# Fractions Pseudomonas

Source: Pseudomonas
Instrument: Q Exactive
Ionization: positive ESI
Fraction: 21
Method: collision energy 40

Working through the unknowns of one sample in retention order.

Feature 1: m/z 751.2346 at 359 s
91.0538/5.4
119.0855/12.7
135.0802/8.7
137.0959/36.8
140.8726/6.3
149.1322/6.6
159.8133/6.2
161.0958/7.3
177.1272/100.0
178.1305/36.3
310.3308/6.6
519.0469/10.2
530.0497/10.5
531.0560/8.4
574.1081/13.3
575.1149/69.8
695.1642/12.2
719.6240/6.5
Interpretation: Ranked ion formulas (unconfirmed): C37H39N2O15+ (score 0.13, explains 76%). Small ions: 149.1322 C11H17+, 119.0855 C9H11+, 91.0538 C7H7+.

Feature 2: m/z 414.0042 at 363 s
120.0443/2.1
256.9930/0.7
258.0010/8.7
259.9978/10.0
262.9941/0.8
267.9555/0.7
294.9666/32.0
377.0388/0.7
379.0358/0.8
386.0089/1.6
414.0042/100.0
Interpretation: Best ion formula, uncertain: C20H12Cl2N3OS+. The selected precursor is its M+2 isotope peak.

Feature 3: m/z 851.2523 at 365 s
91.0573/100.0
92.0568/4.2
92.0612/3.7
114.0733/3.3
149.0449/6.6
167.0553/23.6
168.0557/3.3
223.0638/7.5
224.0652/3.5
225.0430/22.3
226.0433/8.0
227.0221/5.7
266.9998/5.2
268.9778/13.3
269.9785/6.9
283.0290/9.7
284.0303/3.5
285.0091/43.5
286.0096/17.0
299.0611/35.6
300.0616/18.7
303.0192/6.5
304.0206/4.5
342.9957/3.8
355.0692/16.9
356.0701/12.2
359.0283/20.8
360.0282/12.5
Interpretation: Reads as siloxane background ion.
